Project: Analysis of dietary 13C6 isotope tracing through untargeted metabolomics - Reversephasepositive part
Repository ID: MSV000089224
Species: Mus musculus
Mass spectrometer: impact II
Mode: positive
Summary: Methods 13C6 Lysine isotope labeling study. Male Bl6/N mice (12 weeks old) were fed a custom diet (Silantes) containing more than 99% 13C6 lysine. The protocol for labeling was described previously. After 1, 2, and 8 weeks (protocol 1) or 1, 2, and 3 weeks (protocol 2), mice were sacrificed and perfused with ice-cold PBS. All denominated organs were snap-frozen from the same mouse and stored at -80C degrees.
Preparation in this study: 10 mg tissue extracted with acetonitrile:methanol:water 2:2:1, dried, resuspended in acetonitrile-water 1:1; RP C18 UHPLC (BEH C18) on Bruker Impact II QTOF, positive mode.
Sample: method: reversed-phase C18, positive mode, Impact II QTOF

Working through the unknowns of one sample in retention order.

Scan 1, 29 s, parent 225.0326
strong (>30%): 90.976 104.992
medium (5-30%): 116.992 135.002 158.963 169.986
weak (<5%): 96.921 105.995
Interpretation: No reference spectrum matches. Candidate ion formulas, none certain: C7H14O4PS+ 0.15.

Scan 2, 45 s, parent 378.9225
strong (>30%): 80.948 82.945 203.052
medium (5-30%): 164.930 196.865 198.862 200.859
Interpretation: Reads as inorganic or metal-containing ion.

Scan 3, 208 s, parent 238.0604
strong (>30%): 193.041 [C11H10ClO+ (loss of CH3NO)] 195.039 221.036 [C12H10ClO2+ (loss of NH3)] 223.052
medium (5-30%): 125.015 [C7H6Cl+] 141.070 [C11H9+ (loss of CH4ClNO2)] 177.046 [C11H10Cl+ (loss of CH3NO2)] 186.066 [C12H10O2+•] 205.041 223.034
Interpretation: Best ion formula, uncertain: C12H13ClNO2+.

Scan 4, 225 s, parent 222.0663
strong (>30%): 141.070 [C11H9+ (loss of CH4ClNO)] 142.077 [C11H10+•] 177.046 [C11H10Cl+ (loss of CH3NO)] 205.041 [C12H10ClO+ (loss of NH3)]
medium (5-30%): 115.054 [C9H7+] 125.015 [C7H6Cl+ chlorobenzyl] 169.065 [C9H12ClN+•] 170.072 179.044 207.038
Interpretation: Likely Dehydronorketamine, NC1(c2ccccc2Cl)CCC=CC1=O (C12H12ClNO, [M+H]+). Likely class: Benzene and substituted derivatives.
Chance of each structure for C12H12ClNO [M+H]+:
- Dehydronorketamine, NC1(c2ccccc2Cl)CCC=CC1=O, p=0.75
- none of these, p=0.25

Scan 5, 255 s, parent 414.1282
strong (>30%): 125.015 [C7H6Cl+] 414.131 [precursor]
medium (5-30%): 101.047 127.012 172.060 [C7H10NO4+] 179.061 [C11H12Cl+] 190.071 [C7H12NO5+] 207.057 [C12H12ClO+] 208.081 [C7H14NO6+] 396.120 [C19H23ClNO6+ (loss of H2O)]
Interpretation: C19H25ClNO7+; most likely C19H24ClNO7 as [M+H]+. No structure assigned.

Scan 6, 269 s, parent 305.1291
strong (>30%): 305.132 [precursor]
medium (5-30%): 130.032 [C5H8NOS+] 130.065 [C9H8N+]
weak (<5%): 58.066 [C3H8N+] 88.022 [C3H6NS+] 96.044 [C5H6NO+] 116.053 [C5H10NS+] 205.077 [C14H9N2+] 221.114 245.114
Interpretation: C16H21N2O2S+; most likely C16H20N2O2S as [M+H]+. No structure assigned.

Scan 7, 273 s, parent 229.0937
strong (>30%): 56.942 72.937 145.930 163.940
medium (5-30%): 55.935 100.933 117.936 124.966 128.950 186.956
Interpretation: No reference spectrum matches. No confident formula.

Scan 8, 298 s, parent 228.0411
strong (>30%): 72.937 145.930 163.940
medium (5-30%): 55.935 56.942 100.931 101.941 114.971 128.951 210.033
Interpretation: Reads as inorganic or metal-containing ion.

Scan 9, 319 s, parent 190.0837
strong (>30%): 130.065 [C9H8N+ (loss of C2H4O2)]
medium (5-30%): 55.935 56.942 72.938 77.039 [C6H5+] 97.969 100.931 103.054 [C8H7+ (loss of C3H5NO2)] 131.067 145.931
Interpretation: C11H12NO2+; most likely C11H11NO2 as [M+H]+. No structure assigned.

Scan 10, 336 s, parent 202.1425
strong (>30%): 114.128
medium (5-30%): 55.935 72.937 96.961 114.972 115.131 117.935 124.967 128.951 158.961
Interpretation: C10H20NO3+; most likely C10H19NO3 as [M+H]+. No structure assigned. Much of the strong signal is not assigned to this ion.

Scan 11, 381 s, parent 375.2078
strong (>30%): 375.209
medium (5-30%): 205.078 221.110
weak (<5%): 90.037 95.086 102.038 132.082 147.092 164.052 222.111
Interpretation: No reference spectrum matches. Candidate ion formulas, none certain: C21H31N2O2S+ 0.10. Low-mass fragments fit 147.092 C9H11N2+, 95.086 C7H11+.

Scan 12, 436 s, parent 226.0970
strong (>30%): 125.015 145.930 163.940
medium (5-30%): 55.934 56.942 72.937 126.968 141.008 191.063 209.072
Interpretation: Best ion formula, uncertain: C12H17ClNO+. This ion alone may not settle the call. Much of the strong signal is not assigned to this ion.

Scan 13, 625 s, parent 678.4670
strong (>30%): 184.073 [C5H15NO4P+] 365.136
medium (5-30%): 124.999 [C2H6O4P+] 185.076 337.104 [C13H22O8P+] 366.138 678.467 [precursor]
Interpretation: C35H69NO9P+; most likely C35H68NO9P as [M+H]+. No structure assigned. Likely class: Glycerophospholipids.

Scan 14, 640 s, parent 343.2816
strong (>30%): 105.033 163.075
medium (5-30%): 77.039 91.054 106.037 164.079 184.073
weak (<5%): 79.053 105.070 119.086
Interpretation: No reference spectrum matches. Candidate ion formulas, none certain: C20H39O4+ 0.75. If right, neutral C20H38O4, [M+H]+. Assuming C20H39O4+: fragments: 119.086 C9H11+, 105.070 C8H9+, 105.033 C7H5O+, 91.054 C7H7+, 77.039 C6H5+.

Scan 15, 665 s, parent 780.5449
strong (>30%): 146.982 [C2H5NaO4P+] 184.073 780.551 [precursor]
medium (5-30%): 86.096 [C5H12N+] 575.504 597.486
Interpretation: Best ion formula, uncertain: C42H80NNaO8P+. Likely class: Glycerophospholipids.

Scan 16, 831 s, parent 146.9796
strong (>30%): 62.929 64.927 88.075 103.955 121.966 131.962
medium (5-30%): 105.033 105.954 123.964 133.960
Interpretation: Reads as inorganic or metal-containing ion.

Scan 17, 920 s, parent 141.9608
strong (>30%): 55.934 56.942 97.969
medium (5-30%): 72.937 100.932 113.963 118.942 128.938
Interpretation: Reads as inorganic or metal-containing ion.

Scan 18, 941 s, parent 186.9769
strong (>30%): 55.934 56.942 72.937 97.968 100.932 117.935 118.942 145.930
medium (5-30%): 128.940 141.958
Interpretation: Reads as inorganic or metal-containing ion.

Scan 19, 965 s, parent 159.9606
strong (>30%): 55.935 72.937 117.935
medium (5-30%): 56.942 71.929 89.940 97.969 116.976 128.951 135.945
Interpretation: Reads as inorganic or metal-containing ion.

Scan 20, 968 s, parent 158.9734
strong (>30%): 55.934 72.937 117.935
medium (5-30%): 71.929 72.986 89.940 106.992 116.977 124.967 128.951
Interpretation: Reads as inorganic or metal-containing ion.

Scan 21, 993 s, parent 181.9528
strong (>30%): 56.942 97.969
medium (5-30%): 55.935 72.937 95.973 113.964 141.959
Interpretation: Reads as inorganic or metal-containing ion.

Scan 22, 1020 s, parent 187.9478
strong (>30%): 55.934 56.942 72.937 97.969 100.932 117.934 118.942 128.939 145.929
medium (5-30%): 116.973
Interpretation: Reads as inorganic or metal-containing ion.

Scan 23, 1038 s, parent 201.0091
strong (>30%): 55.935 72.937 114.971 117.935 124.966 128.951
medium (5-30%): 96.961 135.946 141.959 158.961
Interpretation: Reads as inorganic or metal-containing ion.
